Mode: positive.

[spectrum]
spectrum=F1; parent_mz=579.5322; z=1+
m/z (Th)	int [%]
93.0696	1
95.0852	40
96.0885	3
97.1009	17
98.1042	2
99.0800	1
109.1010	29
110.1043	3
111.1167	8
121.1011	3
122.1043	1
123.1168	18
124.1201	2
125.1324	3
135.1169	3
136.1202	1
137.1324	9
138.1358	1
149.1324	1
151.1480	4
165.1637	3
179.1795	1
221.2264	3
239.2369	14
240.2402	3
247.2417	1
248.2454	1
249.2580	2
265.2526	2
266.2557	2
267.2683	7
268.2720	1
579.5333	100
Assigned ions: 109.1010 C8H13+, 95.0852 C7H11+. Best ion formula, uncertain: C37H71O4+. Observed at 1713 s.

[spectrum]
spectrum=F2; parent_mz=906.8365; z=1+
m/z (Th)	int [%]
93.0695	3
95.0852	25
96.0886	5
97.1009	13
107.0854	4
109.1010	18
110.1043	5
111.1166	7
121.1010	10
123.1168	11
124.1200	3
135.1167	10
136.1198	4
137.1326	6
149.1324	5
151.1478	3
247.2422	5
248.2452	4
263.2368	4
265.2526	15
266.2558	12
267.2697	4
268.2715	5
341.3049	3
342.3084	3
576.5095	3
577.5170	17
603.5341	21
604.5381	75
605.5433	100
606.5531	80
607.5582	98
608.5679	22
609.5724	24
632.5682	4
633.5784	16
Best ion formula, uncertain: C57H110NO6+. What was isolated is the M+2 isotope of that ion. Observed at 1718 s.

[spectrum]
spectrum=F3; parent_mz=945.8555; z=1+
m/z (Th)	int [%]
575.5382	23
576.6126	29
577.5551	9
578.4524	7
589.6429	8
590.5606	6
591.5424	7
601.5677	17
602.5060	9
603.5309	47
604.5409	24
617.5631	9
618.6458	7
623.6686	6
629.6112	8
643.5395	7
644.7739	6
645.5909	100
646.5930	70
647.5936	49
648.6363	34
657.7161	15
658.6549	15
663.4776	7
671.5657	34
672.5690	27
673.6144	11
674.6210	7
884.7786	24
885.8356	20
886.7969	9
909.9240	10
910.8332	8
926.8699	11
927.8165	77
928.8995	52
Neutral losses: C2H4O2 to 885.8356. Best ion formula, uncertain: C59H113N2O6+. Another ion of the same compound would help confirm this. Observed at 1721 s.

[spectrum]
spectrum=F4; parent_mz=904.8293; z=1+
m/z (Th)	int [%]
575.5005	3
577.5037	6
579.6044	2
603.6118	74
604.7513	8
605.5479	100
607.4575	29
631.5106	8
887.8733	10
Ion formula C57H110NO6+; adduct and structure open. A better scan would help confirm this. Observed at 1727 s.

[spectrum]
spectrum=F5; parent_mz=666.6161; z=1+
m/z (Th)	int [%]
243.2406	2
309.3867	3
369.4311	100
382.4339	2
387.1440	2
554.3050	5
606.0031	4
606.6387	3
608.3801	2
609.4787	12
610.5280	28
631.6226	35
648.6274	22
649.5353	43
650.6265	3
Best ion formula, uncertain: C45H80NO2+. A better scan would help confirm this. Observed at 1728 s.

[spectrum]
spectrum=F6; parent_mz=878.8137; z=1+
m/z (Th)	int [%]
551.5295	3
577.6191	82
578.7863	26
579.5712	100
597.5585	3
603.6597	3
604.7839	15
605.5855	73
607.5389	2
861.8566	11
C55H108NO6+; most likely C55H104O6 as [M+NH4]+. No structure assigned. Class: Glycerolipids. A better scan would help confirm this. Observed at 1731 s.

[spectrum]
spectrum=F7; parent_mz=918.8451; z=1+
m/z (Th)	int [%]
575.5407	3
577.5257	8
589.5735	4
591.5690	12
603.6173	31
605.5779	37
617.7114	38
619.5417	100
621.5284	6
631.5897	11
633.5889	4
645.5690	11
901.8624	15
Best ion formula, uncertain: C58H112NO6+. Observed at 1732 s.

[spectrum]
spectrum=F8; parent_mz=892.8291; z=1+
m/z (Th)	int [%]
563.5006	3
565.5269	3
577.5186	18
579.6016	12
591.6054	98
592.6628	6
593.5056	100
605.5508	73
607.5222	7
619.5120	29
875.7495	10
Ion formula C56H110NO6+; adduct and structure open. Class: Glycerolipids. A better scan would help confirm this. Observed at 1733 s.

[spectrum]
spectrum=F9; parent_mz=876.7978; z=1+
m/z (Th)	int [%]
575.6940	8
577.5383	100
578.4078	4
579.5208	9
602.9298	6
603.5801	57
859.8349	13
Best ion formula, uncertain: C55H106NO6+. Observed at 1734 s.

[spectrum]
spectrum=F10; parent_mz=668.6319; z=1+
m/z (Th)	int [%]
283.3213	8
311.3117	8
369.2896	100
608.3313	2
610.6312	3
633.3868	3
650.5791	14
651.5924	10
Ion formula C45H82NO2+; adduct and structure open. A better scan would help confirm this. Some main peaks are unassigned, so the spectrum may be mixed. Observed at 1738 s.

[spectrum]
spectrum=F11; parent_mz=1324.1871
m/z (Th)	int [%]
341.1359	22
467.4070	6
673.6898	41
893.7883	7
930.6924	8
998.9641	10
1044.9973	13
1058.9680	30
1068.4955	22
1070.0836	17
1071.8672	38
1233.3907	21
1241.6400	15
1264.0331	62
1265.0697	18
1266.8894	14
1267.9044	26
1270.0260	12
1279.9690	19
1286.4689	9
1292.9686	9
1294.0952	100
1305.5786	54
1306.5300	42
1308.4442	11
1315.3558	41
Best ion formula, uncertain: C90H156NaO4+. Another ion of the same compound would help confirm this. Observed at 1742 s.

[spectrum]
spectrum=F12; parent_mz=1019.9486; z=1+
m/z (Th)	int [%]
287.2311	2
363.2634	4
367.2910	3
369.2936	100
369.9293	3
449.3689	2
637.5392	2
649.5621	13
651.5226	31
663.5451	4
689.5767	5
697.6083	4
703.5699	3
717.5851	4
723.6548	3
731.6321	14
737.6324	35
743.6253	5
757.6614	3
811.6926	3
Best ion formula, uncertain: C72H123O2+. A better scan would help confirm this. Some main peaks are unassigned, so the spectrum may be mixed. Observed at 1744 s.

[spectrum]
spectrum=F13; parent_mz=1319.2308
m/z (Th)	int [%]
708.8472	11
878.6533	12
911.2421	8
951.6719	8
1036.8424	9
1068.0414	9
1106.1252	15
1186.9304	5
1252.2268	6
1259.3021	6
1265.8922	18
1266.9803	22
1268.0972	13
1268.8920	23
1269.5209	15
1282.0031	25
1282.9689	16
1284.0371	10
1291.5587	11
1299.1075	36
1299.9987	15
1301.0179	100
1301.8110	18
Ion formula C90H160NO4+; adduct and structure open. Another ion of the same compound would help confirm this. Observed at 1744 s.

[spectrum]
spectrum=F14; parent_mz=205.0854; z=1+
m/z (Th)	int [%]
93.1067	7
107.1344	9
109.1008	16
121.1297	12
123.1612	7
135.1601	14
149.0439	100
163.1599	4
C12H13O3+; most likely C12H12O3 as [M+H]+. No structure assigned. Some main peaks are unassigned, so the spectrum may be mixed. Observed at 1744 s.

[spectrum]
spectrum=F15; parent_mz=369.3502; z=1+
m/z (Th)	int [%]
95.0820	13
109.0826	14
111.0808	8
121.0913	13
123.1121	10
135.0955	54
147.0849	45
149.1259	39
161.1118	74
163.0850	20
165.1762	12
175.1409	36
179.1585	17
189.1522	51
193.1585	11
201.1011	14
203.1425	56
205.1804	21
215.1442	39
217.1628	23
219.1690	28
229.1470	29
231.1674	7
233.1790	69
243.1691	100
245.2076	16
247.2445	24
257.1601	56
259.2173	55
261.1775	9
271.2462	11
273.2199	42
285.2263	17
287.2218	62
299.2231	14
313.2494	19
Ion formula C27H45+; adduct and structure open. A better scan would help confirm this. Some main peaks are unassigned, so the spectrum may be mixed. Observed at 1746 s.

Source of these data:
Source: Homo sapiens
Material: plasma
Extract: modified Folch chloroform/methanol
Method: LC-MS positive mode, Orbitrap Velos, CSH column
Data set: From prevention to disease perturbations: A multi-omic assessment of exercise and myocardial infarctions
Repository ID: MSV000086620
